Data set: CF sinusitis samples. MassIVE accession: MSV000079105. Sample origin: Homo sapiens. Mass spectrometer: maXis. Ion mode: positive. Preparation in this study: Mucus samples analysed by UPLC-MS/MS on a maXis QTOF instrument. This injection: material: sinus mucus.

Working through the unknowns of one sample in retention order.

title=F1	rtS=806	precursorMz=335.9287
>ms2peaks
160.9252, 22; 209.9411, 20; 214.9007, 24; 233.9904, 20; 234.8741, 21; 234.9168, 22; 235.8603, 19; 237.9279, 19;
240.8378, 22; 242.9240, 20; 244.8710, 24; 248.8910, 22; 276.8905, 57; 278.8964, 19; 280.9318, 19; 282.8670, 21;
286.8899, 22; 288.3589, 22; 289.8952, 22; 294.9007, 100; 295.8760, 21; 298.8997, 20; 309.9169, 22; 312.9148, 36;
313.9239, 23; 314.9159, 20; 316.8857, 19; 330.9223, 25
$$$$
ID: Likely inorganic or metal-containing ion.

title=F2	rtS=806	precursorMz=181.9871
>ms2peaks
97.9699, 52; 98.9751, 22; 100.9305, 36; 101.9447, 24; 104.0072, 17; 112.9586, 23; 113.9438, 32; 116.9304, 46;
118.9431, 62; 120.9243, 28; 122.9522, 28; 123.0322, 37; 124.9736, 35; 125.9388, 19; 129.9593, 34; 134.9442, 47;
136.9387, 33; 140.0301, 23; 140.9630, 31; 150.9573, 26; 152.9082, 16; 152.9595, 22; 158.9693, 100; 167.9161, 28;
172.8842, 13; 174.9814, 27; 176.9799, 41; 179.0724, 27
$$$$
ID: Likely inorganic or metal-containing ion.

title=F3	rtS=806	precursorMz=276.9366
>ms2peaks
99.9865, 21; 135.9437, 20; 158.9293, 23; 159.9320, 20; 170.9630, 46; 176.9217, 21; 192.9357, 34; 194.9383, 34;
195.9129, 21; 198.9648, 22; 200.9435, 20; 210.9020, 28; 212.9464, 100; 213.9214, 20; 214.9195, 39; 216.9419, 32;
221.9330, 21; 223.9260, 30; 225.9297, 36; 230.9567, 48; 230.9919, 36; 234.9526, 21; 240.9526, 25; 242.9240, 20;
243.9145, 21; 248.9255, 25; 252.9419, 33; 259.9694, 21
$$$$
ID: Likely inorganic or metal-containing ion.

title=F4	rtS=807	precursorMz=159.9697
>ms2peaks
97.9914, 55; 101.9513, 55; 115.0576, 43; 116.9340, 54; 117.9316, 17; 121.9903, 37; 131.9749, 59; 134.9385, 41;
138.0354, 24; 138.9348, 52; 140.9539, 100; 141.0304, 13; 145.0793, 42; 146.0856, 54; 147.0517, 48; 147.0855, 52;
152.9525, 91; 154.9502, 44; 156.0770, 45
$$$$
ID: Losses from the precursor: CO to 131.9749. No formula scored well. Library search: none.

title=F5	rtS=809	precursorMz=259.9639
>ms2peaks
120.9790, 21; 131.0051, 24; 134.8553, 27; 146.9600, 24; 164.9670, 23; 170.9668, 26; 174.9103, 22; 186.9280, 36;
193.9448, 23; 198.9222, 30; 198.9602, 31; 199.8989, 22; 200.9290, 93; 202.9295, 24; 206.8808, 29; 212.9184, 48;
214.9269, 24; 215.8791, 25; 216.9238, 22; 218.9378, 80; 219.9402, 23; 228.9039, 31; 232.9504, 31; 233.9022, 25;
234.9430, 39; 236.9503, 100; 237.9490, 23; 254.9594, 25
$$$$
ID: Likely inorganic or metal-containing ion.

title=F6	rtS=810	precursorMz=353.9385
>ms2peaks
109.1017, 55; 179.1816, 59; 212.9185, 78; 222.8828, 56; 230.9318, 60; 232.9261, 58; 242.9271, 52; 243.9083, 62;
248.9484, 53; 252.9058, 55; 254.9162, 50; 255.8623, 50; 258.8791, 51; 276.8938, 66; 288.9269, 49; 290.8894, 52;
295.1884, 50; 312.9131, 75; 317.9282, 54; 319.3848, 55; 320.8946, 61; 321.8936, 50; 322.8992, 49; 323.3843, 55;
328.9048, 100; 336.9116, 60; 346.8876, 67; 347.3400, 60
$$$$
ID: Likely inorganic or metal-containing ion.

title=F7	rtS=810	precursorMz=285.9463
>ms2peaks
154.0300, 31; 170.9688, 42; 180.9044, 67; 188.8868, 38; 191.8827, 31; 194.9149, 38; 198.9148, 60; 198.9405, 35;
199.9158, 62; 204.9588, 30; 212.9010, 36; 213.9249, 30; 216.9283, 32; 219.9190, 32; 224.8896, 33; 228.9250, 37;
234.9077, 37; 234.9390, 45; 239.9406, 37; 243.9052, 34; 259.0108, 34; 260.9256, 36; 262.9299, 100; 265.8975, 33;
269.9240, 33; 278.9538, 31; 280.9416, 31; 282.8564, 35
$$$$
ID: Likely inorganic or metal-containing ion.

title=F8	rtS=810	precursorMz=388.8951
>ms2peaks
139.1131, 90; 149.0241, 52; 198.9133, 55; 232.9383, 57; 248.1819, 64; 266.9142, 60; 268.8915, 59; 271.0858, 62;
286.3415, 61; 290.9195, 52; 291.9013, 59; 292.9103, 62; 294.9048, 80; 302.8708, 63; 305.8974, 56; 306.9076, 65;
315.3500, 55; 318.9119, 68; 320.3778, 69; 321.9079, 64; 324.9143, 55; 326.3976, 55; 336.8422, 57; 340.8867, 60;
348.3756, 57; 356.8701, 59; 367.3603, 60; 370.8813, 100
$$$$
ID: Likely inorganic or metal-containing ion.

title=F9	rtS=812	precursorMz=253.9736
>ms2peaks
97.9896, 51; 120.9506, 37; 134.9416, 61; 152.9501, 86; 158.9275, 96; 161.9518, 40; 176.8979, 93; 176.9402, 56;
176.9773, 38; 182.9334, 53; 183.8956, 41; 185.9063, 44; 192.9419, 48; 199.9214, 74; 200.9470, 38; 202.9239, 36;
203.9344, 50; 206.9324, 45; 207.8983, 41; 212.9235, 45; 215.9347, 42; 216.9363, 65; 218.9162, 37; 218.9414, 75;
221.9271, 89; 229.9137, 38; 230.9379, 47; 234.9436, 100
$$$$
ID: Likely inorganic or metal-containing ion.

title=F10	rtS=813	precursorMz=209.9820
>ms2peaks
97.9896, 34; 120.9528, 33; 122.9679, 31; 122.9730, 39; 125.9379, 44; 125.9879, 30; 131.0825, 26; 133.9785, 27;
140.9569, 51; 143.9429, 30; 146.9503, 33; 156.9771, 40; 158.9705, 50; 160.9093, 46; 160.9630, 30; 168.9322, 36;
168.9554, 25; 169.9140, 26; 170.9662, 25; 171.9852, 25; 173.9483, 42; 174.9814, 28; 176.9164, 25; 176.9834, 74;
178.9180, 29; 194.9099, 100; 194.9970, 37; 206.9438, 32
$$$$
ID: Likely inorganic or metal-containing ion.

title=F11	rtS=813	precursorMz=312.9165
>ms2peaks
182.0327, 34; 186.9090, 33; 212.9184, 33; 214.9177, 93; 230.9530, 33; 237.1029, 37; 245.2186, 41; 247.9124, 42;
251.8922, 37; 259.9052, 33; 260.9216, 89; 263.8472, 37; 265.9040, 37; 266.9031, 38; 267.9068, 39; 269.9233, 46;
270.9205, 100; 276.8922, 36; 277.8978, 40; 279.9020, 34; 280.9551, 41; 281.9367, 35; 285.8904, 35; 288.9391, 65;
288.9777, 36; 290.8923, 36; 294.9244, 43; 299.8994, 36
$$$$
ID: Likely inorganic or metal-containing ion.

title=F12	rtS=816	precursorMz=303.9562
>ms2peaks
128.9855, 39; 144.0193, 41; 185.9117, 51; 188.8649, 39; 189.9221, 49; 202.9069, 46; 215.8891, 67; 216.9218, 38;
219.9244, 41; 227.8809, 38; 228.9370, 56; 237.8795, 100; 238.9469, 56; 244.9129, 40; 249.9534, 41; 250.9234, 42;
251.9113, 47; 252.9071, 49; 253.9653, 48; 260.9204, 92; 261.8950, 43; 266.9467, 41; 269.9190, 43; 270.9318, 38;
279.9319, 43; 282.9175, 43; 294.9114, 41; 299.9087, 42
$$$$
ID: Likely inorganic or metal-containing ion.

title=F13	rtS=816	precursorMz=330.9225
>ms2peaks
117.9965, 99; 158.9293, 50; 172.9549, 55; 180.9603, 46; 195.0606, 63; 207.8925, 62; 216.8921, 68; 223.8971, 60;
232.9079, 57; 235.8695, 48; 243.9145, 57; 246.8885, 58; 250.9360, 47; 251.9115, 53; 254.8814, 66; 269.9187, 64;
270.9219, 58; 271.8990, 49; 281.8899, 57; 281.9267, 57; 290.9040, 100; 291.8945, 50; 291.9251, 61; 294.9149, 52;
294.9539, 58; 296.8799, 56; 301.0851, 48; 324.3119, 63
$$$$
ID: Likely inorganic or metal-containing ion.

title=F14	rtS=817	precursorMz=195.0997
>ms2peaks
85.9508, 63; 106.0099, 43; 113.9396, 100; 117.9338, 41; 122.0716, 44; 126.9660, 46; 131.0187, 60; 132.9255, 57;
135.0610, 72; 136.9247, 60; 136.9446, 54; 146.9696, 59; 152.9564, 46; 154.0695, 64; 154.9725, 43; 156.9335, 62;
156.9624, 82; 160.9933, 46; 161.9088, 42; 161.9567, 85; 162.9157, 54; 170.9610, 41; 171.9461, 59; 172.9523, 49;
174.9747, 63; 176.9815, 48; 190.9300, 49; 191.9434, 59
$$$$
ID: No formula scored well. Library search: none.

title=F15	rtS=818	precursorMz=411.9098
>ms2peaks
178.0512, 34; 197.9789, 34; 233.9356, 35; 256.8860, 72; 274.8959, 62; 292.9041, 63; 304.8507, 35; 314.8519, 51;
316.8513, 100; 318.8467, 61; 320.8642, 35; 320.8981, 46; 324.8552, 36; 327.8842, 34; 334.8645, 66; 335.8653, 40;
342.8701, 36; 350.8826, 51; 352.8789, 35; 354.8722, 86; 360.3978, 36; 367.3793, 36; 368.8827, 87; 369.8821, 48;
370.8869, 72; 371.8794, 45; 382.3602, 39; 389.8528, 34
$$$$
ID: Likely inorganic or metal-containing ion.

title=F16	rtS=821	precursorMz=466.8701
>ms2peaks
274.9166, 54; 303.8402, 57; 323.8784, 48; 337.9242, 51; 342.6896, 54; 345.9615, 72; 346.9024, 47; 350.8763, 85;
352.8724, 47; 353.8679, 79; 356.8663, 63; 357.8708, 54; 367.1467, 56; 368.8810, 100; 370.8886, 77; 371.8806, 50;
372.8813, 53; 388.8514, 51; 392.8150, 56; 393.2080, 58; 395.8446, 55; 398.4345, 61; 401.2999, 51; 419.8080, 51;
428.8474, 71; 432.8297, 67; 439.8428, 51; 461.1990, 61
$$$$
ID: Likely inorganic or metal-containing ion.

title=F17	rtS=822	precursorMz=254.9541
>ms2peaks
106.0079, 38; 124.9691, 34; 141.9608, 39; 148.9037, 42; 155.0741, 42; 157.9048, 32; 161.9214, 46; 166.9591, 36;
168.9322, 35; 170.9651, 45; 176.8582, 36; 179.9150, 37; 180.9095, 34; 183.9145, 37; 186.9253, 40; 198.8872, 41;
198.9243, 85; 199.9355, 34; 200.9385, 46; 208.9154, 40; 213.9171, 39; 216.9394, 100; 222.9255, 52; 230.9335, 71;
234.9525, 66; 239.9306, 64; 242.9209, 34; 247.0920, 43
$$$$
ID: Likely inorganic or metal-containing ion.

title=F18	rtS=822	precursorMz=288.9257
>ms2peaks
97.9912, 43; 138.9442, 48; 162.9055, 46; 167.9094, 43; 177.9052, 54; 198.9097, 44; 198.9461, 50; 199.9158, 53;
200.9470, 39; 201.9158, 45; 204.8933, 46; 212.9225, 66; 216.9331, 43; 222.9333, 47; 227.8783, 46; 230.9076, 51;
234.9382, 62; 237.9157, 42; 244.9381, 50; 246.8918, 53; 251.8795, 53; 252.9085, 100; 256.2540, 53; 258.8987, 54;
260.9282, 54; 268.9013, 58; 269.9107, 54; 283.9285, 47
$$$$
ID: Likely inorganic or metal-containing ion.

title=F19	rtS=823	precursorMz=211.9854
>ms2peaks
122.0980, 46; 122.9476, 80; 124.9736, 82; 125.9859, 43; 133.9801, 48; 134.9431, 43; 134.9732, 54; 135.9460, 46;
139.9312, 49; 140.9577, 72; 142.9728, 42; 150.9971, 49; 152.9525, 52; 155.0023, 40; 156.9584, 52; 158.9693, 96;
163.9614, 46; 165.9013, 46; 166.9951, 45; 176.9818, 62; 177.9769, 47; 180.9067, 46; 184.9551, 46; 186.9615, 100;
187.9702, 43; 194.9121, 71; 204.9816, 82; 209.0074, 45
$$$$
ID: Likely inorganic or metal-containing ion.
